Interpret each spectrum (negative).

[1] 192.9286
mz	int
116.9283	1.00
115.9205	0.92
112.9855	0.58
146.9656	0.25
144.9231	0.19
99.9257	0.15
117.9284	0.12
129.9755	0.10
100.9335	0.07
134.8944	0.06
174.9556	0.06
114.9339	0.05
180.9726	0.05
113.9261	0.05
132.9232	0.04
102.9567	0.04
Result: Likely inorganic or metal-containing ion. Confidence 0.80.

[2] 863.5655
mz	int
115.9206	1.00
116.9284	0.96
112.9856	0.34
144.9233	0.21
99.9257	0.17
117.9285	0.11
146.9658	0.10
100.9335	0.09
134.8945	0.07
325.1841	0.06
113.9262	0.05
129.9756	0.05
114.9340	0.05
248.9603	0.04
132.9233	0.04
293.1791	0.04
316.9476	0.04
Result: Composition C45H84O13P-; not identified further. This scan alone may not settle the call. Much of the strong signal is not assigned to this ion.

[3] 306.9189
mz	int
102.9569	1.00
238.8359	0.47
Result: Likely inorganic or metal-containing ion. This scan alone may not settle the call. Confidence 0.78.

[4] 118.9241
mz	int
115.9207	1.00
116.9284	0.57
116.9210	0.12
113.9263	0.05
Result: Likely inorganic or metal-containing ion. Confidence 0.80.

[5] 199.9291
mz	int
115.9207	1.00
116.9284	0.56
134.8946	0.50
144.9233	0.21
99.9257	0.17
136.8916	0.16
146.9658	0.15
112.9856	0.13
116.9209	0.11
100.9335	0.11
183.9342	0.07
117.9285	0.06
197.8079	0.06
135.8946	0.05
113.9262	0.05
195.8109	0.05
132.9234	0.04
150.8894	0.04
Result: Likely inorganic or metal-containing ion. Confidence 0.80.

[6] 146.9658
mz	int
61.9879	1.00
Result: Likely inorganic or metal-containing ion. This scan alone may not settle the call. Confidence 0.78.

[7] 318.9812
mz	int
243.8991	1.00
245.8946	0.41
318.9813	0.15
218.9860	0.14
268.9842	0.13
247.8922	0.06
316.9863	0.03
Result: Likely inorganic or metal-containing ion. Confidence 0.65.

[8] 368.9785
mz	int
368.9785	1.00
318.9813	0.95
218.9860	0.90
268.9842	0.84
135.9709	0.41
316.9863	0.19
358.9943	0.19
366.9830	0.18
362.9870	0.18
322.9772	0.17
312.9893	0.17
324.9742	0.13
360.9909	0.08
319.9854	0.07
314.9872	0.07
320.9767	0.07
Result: Likely inorganic or metal-containing ion. Confidence 0.65.

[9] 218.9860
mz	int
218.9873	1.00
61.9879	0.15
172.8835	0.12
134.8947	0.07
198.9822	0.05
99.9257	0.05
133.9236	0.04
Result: Likely inorganic or metal-containing ion. Confidence 0.80.

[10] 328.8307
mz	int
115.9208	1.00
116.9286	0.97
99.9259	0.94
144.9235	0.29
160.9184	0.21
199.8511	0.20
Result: Likely inorganic or metal-containing ion. Confidence 0.80.

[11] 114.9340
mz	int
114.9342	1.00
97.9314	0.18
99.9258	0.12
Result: Likely inorganic or metal-containing ion. This scan alone may not settle the call. Confidence 0.78.

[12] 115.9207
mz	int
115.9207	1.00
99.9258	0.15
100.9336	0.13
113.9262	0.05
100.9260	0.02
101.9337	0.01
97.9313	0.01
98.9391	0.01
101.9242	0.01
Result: Likely inorganic or metal-containing ion. Confidence 0.80.

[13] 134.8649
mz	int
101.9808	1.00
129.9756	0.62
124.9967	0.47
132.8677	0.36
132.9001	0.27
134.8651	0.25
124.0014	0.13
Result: Likely inorganic or metal-containing ion. Confidence 0.65.

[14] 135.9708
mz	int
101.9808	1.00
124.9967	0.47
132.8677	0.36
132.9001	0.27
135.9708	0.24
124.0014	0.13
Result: Likely inorganic or metal-containing ion. Confidence 0.65.

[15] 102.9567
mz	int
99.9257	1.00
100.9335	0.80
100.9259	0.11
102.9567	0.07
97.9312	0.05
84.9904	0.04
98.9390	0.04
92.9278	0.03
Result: Likely inorganic or metal-containing ion. Confidence 0.65.

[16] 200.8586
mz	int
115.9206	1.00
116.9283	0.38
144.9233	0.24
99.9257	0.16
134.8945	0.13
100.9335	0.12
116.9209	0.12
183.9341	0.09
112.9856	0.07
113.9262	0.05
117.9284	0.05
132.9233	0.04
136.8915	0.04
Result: Likely inorganic or metal-containing ion. Confidence 0.65.

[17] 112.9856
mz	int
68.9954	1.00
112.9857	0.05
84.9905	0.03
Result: Likely Trifluoroacetic acid, O=C(O)C(F)(F)F (C2HF3O2, [M-H]-). Confidence 0.81.
Ranked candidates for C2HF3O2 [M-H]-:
Trifluoroacetic acid, O=C(O)C(F)(F)F, p=0.81
something else, p=0.19
Assigned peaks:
112.9857 C2F3O2- precursor
68.9954 CF3- loss of CO2

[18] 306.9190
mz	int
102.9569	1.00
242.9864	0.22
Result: Likely inorganic or metal-containing ion. This scan alone may not settle the call. Confidence 0.78.

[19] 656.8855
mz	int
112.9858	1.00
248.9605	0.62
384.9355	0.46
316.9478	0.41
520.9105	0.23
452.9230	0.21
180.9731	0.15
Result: Likely inorganic or metal-containing ion. Confidence 0.80.
